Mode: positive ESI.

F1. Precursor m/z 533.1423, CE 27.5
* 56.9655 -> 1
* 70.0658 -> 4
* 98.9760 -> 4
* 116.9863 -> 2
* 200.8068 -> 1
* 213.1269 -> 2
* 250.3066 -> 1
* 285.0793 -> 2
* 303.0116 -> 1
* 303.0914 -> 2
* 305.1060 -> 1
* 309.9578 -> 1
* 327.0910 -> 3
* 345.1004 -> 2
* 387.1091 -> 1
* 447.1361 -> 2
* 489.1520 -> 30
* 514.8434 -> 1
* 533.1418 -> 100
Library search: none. Formula candidates: C16H31N4O12P2+ 0.08. Mass differences fit CO2 to 489.1520.

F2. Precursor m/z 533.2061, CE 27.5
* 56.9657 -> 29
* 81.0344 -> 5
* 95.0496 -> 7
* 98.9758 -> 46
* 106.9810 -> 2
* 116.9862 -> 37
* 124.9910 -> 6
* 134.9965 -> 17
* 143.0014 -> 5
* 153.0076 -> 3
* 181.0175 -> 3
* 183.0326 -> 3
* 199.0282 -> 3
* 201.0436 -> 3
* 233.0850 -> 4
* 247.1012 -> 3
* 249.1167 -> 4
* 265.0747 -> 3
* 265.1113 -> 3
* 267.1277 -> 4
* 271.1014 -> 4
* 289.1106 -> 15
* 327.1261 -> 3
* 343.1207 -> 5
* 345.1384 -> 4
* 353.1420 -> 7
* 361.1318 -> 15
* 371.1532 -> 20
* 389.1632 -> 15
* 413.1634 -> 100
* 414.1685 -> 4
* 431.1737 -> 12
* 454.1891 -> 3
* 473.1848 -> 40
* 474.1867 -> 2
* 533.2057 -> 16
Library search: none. Formula: undetermined. Mass differences fit C2H4O2 to 473.1848, C6H10O5 to 371.1532. Fragments with one fitting formula: 95.0496 C6H7O+.

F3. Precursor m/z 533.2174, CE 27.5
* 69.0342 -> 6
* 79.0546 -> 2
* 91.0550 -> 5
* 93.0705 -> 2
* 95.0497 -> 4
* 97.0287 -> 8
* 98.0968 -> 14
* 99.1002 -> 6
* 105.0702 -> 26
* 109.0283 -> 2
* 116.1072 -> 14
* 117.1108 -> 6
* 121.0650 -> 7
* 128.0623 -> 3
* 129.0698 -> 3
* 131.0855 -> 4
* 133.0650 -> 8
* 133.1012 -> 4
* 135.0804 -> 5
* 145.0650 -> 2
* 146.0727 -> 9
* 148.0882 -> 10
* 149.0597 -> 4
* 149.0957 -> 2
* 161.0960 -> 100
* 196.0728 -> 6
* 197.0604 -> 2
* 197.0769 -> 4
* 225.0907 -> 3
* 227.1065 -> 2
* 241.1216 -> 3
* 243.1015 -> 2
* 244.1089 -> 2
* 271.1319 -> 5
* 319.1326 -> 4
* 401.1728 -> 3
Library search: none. Formula: undetermined. Fragments with one fitting formula: 121.0650 C8H9O+, 116.1072 C6H14NO+, 105.0702 C8H9+, 98.0968 C6H12N+, 97.0287 C5H5O2+.

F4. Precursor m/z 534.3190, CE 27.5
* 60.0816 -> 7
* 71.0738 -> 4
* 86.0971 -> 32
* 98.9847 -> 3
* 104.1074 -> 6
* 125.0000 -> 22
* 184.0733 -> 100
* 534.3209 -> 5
Likely the lipid PC 18:2 (C26H48NO8P, [M+H]+).
Peaks: 60.0816 C3H10N+; 86.0971 C5H12N+; 104.1074 C5H14NO+; 125.0000 C2H6O4P+; 184.0733 C5H15NO4P+; 534.3209 precursor

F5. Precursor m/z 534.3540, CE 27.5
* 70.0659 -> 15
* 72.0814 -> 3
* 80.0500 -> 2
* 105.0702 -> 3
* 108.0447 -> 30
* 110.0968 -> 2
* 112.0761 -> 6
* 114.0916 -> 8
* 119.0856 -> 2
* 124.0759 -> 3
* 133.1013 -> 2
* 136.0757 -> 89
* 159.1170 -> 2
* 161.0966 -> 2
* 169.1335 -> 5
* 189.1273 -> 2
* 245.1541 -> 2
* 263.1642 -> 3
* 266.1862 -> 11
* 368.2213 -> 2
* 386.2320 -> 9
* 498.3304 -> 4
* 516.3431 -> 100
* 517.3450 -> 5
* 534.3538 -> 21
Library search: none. Formula candidates: C29H48N3O6+ 0.73; C25H54NNaO7P+ 0.21. Top candidate: [M+H]+ of C29H47N3O6. Under C29H48N3O6+: main product ions: 516.3431 C29H46N3O5+, 386.2320 C23H32NO4+, 266.1862 C14H24N3O2+, 169.1335 C9H17N2O+, 136.0757 C8H10NO+, 114.0916 C6H12NO+, 112.0761 C6H10NO+, 108.0447 C6H6NO+, 70.0659 C4H8N+. Mass differences fit H2O to 516.3431.

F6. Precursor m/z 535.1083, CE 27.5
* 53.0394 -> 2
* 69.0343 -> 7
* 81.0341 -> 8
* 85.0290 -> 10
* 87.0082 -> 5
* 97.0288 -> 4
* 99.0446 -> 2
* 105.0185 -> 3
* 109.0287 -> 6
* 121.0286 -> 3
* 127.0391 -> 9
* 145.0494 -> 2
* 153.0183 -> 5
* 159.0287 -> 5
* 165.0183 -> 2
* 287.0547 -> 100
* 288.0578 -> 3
Likely UNII-Y21Y84KXUM, O=C(O)CC(=O)OCC1OC(Oc2c(-c3ccc(O)cc3)oc3cc(O)cc(O)c3c2=O)C(O)C(O)C1O or a close isomer (C24H22O14, [M+H]+). Class: Flavonoids.
Ranked candidates for C24H22O14 [M+H]+: UNII-Y21Y84KXUM, O=C(O)CC(=O)OCC1OC(Oc2c(-c3ccc(O)cc3)oc3cc(O)cc(O)c3c2=O)C(O)C(O)C1O 0.75; none of these 0.25
Peaks: 69.0343 C4H5O+; 81.0341 C5H5O+; 85.0290 C4H5O2+; 87.0082 C3H3O3+; 109.0287 C6H5O2+; 127.0391 C6H7O3+; 153.0183 C7H5O4+; 159.0287 C6H7O5+; 287.0547 C15H11O6+

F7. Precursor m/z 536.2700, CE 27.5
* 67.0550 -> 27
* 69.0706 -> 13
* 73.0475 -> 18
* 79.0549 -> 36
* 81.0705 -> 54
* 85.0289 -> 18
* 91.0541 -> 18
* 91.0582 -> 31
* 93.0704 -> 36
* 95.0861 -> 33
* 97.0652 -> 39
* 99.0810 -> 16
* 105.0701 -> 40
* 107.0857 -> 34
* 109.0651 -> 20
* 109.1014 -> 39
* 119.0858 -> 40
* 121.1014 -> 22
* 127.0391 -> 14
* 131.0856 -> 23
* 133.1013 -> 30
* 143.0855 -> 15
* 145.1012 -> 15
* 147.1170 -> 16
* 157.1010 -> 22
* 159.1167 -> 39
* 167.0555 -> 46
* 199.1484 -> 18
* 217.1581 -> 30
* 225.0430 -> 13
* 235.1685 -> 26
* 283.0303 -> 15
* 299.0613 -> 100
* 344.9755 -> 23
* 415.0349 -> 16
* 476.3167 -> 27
Best ion formula, uncertain: C24H42NO12+.
Peaks: 67.0550 C5H7+; 69.0706 C5H9+; 79.0549 C6H7+; 81.0705 C6H9+; 85.0289 C4H5O2+; 91.0541 C7H7+; 93.0704 C7H9+; 95.0861 C7H11+; 97.0652 C6H9O+; 99.0810 C6H11O+; 105.0701 C8H9+; 107.0857 C8H11+; 109.0651 C7H9O+; 109.1014 C8H13+; 119.0858 C9H11+; 121.1014 C9H13+; 127.0391 C6H7O3+; 131.0856 C10H11+; 133.1013 C10H13+; 143.0855 C11H11+; 145.1012 C11H13+; 147.1170 C11H15+; 157.1010 C12H13+; 159.1167 C12H15+; 167.0555 C5H11O6+; 199.1484 C15H19+; 217.1581 C15H21O+; 225.0430 C13H7NO3+•; 283.0303 C8H11O11+; 299.0613 C9H15O11+

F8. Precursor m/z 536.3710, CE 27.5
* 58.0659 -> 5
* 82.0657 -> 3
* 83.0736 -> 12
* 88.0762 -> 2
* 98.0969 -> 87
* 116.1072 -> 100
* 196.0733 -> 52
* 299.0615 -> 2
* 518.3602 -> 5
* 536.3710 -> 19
C27H55NO7P+; most likely C27H54NO7P as [M+H]+. No structure assigned. Class: Glycerophospholipids.
Ranked candidates for C27H54NO7P [M+H]+: CCCCCCCCCCCCCCCCCC(=O)OCC(O)COP(=O)([O-])OC1CC[N+](C)(C)C1 (in silico) 0.21; none of these 0.79
Peaks: 58.0659 C3H8N+; 98.0969 C6H12N+; 116.1072 C6H14NO+; 196.0733 C6H15NO4P+; 518.3602 C27H53NO6P+ (H2O lost); 536.3710 precursor

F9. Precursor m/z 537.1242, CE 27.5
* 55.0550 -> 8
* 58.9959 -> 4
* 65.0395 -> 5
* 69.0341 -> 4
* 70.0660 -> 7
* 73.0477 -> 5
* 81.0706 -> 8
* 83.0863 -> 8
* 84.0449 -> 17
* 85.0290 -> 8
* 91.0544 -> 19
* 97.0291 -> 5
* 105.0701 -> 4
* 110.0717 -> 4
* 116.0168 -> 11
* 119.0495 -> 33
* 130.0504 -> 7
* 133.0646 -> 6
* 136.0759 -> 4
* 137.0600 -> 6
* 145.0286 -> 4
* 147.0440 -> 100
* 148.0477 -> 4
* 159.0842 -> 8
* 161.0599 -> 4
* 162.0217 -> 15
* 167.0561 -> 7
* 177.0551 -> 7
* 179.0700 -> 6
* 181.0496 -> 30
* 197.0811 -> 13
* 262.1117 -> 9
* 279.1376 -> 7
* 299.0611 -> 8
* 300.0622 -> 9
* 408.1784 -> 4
Best ion formula, uncertain: C24H25O14+.
Peaks: 55.0550 C4H7+; 65.0395 C5H5+; 69.0341 C4H5O+; 81.0706 C6H9+; 83.0863 C6H11+; 85.0290 C4H5O2+; 91.0544 C7H7+; 97.0291 C5H5O2+; 119.0495 C8H7O+; 133.0646 C9H9O+; 137.0600 C8H9O2+; 145.0286 C9H5O2+; 147.0440 C9H7O2+; 161.0599 C10H9O2+; 167.0561 C5H11O6+; 177.0551 C10H9O3+; 179.0700 C10H11O3+; 181.0496 C9H9O4+; 197.0811 C10H13O4+; 279.1376 C19H19O2+; 299.0611 C9H15O11+

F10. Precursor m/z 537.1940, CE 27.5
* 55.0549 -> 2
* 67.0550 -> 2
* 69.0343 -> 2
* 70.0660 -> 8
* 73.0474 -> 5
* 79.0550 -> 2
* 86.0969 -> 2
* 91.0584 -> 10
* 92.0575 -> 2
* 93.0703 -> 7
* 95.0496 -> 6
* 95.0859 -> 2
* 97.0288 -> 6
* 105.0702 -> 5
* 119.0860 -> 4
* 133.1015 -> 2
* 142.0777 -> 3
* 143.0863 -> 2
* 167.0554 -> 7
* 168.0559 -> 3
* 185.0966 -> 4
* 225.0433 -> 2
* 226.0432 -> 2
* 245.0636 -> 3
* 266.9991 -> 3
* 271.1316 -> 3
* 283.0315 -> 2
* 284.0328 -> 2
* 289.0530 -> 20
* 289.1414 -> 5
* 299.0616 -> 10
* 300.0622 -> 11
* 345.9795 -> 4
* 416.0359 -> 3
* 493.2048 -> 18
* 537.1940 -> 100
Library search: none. Formula: undetermined. Mass differences fit CO2 to 493.2048. Fragments with one fitting formula: 143.0863 C11H11+, 133.1015 C10H13+, 119.0860 C9H11+, 105.0702 C8H9+, 97.0288 C5H5O2+, 95.0859 C7H11+, 95.0496 C6H7O+, 93.0703 C7H9+, 86.0969 C5H12N+.

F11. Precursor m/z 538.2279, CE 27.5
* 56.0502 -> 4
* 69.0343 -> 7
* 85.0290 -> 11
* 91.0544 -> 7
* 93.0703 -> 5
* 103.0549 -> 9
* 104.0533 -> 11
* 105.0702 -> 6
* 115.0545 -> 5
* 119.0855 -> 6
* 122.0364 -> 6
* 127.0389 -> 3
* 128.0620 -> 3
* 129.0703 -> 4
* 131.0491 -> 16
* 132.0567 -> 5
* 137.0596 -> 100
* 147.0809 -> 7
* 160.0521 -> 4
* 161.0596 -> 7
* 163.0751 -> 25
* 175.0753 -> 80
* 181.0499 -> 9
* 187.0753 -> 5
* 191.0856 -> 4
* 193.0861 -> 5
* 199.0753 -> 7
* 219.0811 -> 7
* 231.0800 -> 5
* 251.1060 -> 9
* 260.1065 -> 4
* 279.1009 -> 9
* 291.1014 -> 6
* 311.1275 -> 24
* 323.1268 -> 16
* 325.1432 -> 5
[M+NH4]+ of C26H32O11; a weak lead is COc1cc(C2Oc3c(OC)cc(C=CCO)cc3C2COC2OC(CO)C(O)C(O)C2O)ccc1O or something close to it. Class: 2-arylbenzofuran flavonoids.
Ranked candidates for C26H32O11 [M+NH4]+: Dehydrodiconiferyl alcohol 4-O-beta-D-glucopyranoside, COc1cc(C2Oc3c(OC)cc(C=CCO)cc3C2CO)ccc1OC1OC(CO)C(O)C(O)C1O 0.30; COc1cc(C2Oc3c(OC)cc(C=CCO)cc3C2COC2OC(CO)C(O)C(O)C2O)ccc1O 0.05; COc1cc(C2Oc3c(OC)cc(C=CCOC4OC(CO)C(O)C(O)C4O)cc3C2CO)ccc1O 0.05; none of these 0.60
Peaks: 69.0343 C4H5O+; 85.0290 C4H5O2+; 91.0544 C7H7+; 93.0703 C7H9+; 103.0549 C8H7+; 105.0702 C8H9+; 115.0545 C9H7+; 119.0855 C9H11+; 131.0491 C9H7O+; 137.0596 C8H9O2+; 147.0809 C10H11O+; 161.0596 C10H9O2+; 163.0751 C10H11O2+; 175.0753 C11H11O2+; 181.0499 C9H9O4+; 187.0753 C12H11O2+; 191.0856 C15H11+; 193.0861 C11H13O3+; 199.0753 C13H11O2+; 219.0811 C16H11O+; 231.0800 C17H11O+; 260.1065 C18H14NO+; 291.1014 C19H15O3+; 311.1275 C19H19O4+; 325.1432 C20H21O4+

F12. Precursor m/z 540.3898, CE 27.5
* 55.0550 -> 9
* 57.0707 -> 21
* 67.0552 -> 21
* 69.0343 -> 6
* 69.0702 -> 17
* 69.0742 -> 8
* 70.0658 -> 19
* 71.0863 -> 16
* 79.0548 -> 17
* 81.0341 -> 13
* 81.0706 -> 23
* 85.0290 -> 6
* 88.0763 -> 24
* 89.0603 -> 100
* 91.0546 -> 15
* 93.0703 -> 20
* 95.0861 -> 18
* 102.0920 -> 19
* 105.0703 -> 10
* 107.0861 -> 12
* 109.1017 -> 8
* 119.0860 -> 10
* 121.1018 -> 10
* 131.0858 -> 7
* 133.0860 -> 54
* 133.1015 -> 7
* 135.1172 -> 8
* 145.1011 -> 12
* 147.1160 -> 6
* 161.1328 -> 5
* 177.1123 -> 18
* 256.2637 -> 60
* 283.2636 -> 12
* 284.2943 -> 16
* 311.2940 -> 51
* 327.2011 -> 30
Best ion formula, uncertain: C30H54NO7+.
Peaks: 55.0550 C4H7+; 57.0707 C4H9+; 67.0552 C5H7+; 69.0343 C4H5O+; 69.0702 C5H9+; 71.0863 C5H11+; 79.0548 C6H7+; 81.0341 C5H5O+; 81.0706 C6H9+; 85.0290 C4H5O2+; 91.0546 C7H7+; 93.0703 C7H9+; 95.0861 C7H11+; 105.0703 C8H9+; 107.0861 C8H11+; 109.1017 C8H13+; 119.0860 C9H11+; 121.1018 C9H13+; 131.0858 C10H11+; 133.1015 C10H13+; 135.1172 C10H15+; 145.1011 C11H13+; 161.1328 C12H17+; 256.2637 C16H34NO+; 283.2636 C18H35O2+; 284.2943 C18H38NO+; 311.2940 C20H39O2+

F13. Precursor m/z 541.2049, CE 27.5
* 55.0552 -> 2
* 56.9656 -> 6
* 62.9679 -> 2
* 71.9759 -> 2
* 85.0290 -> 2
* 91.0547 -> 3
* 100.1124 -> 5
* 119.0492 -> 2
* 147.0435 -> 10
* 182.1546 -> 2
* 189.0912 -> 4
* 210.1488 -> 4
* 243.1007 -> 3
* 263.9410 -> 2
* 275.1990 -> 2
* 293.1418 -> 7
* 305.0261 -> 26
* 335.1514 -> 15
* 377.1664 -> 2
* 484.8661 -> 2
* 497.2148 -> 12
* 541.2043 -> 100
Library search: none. Formula: undetermined. Mass differences fit CO2 to 497.2148. Fragments with one fitting formula: 100.1124 C6H14N+, 91.0547 C7H7+, 85.0290 C4H5O2+.

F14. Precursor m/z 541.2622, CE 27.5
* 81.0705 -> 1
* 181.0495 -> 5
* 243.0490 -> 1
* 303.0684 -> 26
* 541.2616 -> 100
Best ion formula, uncertain: C25H42NaO11+.
Peaks: 181.0495 C9H9O4+; 303.0684 C10H16NaO9+; 541.2616 precursor

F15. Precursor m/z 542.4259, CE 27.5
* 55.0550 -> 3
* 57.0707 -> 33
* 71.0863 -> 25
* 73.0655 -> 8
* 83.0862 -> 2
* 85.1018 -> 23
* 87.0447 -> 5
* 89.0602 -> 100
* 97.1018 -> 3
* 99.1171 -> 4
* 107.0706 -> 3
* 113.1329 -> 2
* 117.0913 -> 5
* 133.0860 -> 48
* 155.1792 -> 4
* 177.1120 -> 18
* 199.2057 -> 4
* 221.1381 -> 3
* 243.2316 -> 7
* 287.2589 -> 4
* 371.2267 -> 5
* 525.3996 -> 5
[M+NH4]+ of C27H56O9; a weak lead is CCCCCCCCCCCOCCOCCOCCOCCOCCOCCOCCOCCO or something close to it. Class: Organooxygen compounds.
Ranked candidates for C27H56O9 [M+NH4]+: CCCCCCCCCCCOCCOCCOCCOCCOCCOCCOCCOCCO 0.60; none of these 0.40
Peaks: 57.0707 C4H9+; 71.0863 C5H11+; 73.0655 C4H9O+; 85.1018 C6H13+; 87.0447 C4H7O2+; 89.0602 C4H9O2+; 99.1171 C7H15+; 117.0913 C6H13O2+; 133.0860 C6H13O3+; 177.1120 C8H17O4+; 243.2316 C15H31O2+; 525.3996 C27H57O9+ (NH3 lost)

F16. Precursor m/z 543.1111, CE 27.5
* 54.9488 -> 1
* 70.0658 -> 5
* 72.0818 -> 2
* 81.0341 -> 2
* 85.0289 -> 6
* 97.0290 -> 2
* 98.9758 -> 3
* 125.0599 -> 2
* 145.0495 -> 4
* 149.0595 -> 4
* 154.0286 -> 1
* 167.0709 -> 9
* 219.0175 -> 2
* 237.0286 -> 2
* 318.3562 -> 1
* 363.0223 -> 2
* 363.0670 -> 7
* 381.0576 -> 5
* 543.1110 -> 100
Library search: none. Formula: undetermined. Mass differences fit C6H10O5 to 381.0576. Fragments with one fitting formula: 167.0709 C9H11O3+, 125.0599 C7H9O2+, 97.0290 C5H5O2+, 85.0289 C4H5O2+, 81.0341 C5H5O+.

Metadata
Source given for the study: Leonurus japonicus
Mass spectrometer: Q Exactive
Dataset: Reference metabolome of Leonurus japonicus, several tissues, redundant spectra removed
